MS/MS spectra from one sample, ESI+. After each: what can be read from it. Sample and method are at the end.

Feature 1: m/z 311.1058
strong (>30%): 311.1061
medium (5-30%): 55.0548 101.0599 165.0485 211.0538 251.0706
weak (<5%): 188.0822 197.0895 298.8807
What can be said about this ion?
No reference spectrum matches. Candidate ion formulas, none certain: C14H19N2O4S+ (score 0.48, explains 67%). Precursor loses C6H10O4 to 165.0485. Fragments with one fitting formula: 101.0599 C5H9O2+, 55.0548 C4H7+. RT = 2.2 min

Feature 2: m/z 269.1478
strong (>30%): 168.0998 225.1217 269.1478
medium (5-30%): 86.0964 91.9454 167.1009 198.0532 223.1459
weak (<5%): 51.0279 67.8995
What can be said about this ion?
Likely formula C11H22N2O4 ([M+Na]+, ion C11H22N2NaO4+). Likely class: Carboxylic acids and derivatives. RT = 2.2 min.
Peak formulas, by exact mass: m/z 86.0964 C5H12N+ loss of C6H10NNaO4; m/z 168.0998 C7H15NNaO2+ loss of C4H7NO2; m/z 225.1217 C9H18N2NaO3+ loss of C2H4O; m/z 269.1478 precursor

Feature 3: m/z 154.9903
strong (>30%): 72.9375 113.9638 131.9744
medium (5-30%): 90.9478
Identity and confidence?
Likely inorganic or metal-containing ion. RT = 2.2 min

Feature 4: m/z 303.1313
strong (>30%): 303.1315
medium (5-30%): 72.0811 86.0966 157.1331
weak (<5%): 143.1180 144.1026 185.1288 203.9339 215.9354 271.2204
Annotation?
[M+Na]+ of C14H20N2O4; probably Tyrosyl-Valine, CC(C)C(NC(=O)C(N)Cc1ccc(O)cc1)C(=O)O or a near isomer. Likely class: Carboxylic acids and derivatives. Another ion of the same compound would help confirm this. RT = 2.2 min.
Peak formulas, by exact mass: m/z 72.0811 C4H10N+; m/z 86.0966 C5H12N+; m/z 143.1180 C7H15N2O+ loss of C7H5NaO3; m/z 144.1026 C7H14NO2+ loss of C7H6NNaO2; m/z 157.1331 C8H17N2O+ loss of C6H3NaO3; m/z 185.1288 C9H17N2O2+ loss of C5H3NaO2; m/z 303.1315 precursor

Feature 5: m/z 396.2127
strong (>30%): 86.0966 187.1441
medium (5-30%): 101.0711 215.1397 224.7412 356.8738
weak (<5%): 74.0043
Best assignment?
Likely formula C19H29N3O6 ([M+H]+, ion C19H30N3O6+). Likely class: Polypeptides. RT = 2.2 min.
Chance of each structure for C19H29N3O6 [M+H]+: Thr-Ile-Tyr, CCC(C)C(NC(=O)C(N)C(C)O)C(=O)NC(Cc1ccc(O)cc1)C(=O)O (7%); Thr-Leu-Tyr, CC(C)CC(NC(=O)C(N)C(C)O)C(=O)NC(Cc1ccc(O)cc1)C(=O)O (4%); other (89%)
Peak formulas, by exact mass: m/z 86.0966 C5H12N+; m/z 101.0711 C4H9N2O+; m/z 187.1441 C9H19N2O2+; m/z 215.1397 C10H19N2O3+ loss of C9H11NO3

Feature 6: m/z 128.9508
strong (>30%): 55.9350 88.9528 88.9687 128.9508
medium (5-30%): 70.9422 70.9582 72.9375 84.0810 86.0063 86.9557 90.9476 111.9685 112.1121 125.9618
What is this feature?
Likely inorganic or metal-containing ion. RT = 2.2 min

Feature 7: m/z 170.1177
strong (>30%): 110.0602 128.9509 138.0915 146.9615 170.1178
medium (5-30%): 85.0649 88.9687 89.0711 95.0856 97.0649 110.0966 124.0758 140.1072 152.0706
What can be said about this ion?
Likely formula C9H15NO2 ([M+H]+, ion C9H16NO2+). RT = 2.2 min

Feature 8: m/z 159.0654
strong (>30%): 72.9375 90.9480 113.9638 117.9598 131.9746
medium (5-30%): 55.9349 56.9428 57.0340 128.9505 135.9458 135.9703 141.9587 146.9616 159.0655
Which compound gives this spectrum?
Tentative composition C7H11O4+. This spectrum alone may not be enough to confirm it. Some main peaks are unassigned, so the spectrum may be mixed. RT = 2.2 min

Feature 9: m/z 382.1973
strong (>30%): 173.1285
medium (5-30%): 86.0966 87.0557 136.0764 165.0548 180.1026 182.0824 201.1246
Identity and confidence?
[M+H]+ of C18H27N3O6; a weak lead is Ser-Leu-Tyr, CC(C)CC(NC(=O)C(N)CO)C(=O)NC(Cc1ccc(O)cc1)C(=O)O or something close to it. Likely class: Polypeptides. RT = 2.2 min.
Chance of each structure for C18H27N3O6 [M+H]+: Ser-Ile-Tyr, CCC(C)C(NC(=O)C(N)CO)C(=O)NC(Cc1ccc(O)cc1)C(=O)O (7%); Ser-Leu-Tyr, CC(C)CC(NC(=O)C(N)CO)C(=O)NC(Cc1ccc(O)cc1)C(=O)O (6%); other (87%)
Peak formulas, by exact mass: m/z 86.0966 C5H12N+; m/z 87.0557 C3H7N2O+; m/z 136.0764 C8H10NO+; m/z 165.0548 C9H9O3+; m/z 173.1285 C8H17N2O2+; m/z 180.1026 C10H14NO2+; m/z 201.1246 C9H17N2O3+ loss of C9H11NO3

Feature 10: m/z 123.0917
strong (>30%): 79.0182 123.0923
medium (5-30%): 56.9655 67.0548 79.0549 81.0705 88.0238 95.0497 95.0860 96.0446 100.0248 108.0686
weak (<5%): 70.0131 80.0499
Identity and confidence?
Tentative composition C7H11N2+. A better scan would help confirm this. RT = 2.3 min

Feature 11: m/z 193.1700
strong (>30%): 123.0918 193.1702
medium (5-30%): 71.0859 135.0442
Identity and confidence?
Tentative composition C12H21N2+. RT = 2.3 min.
Peak formulas, by exact mass: m/z 71.0859 C5H11+ loss of C7H10N2; m/z 123.0918 C7H11N2+ loss of C5H10; m/z 193.1702 precursor

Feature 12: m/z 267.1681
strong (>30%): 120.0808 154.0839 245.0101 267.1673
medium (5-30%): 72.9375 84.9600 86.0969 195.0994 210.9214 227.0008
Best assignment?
[M+Na]+ of C12H24N2O3; a weak lead is Leucylleucine, CC(C)CC(N)C(=O)NC(CC(C)C)C(=O)O or something close to it. Likely class: Carboxylic acids and derivatives. RT = 2.3 min.
Chance of each structure for C12H24N2O3 [M+Na]+: Leucylleucine, CC(C)CC(N)C(=O)NC(CC(C)C)C(=O)O (26%); Isoleucylisoleucine, CCC(C)C(N)C(=O)NC(C(=O)O)C(C)CC (19%); H-Ile-Leu-OH, CCC(C)C(N)C(=O)NC(CC(C)C)C(=O)O (14%); H-Leu-Ile-OH, CCC(C)C(NC(=O)C(N)CC(C)C)C(=O)O (5%); other (36%)
Peak formulas, by exact mass: m/z 86.0969 C5H12N+ loss of C7H12NNaO3; m/z 120.0808 C8H10N+ loss of C4H14NNaO3; m/z 154.0839 C6H13NNaO2+ loss of C6H11NO; m/z 195.0994 C9H16NaO3+ loss of C3H8N2; m/z 267.1673 precursor

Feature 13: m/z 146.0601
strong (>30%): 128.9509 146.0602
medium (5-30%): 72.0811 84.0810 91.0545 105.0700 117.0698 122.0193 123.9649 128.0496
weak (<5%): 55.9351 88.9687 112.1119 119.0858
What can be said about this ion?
Tentative composition C9H8NO+. RT = 2.3 min

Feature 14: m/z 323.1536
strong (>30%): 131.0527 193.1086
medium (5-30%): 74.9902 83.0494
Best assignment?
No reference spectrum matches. Candidate ion formulas, none certain: C15H23N4O2S+ (score 0.75, explains 89%). If right, neutral C15H22N4O2S, [M+H]+. Assuming C15H23N4O2S+: assigned ions: 193.1086 C9H13N4O+, 131.0527 C6H11OS+, 83.0494 C5H7O+, 74.9902 C2H3OS+. RT = 2.3 min

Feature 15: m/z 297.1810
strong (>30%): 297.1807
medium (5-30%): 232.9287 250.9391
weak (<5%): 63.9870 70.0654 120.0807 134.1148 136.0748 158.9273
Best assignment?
Likely inorganic or metal-containing ion. A better scan would help confirm this. RT = 2.4 min

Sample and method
Organism or sample type: Rattus norvegicus
Acquired on: Q Exactive
Preparation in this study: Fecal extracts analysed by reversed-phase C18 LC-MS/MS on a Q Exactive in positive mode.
Sample metadata: setting: chronic disruption of rhythms; treatment: control diet; material: feces
Dataset: ONR Primary - Rat - fecal
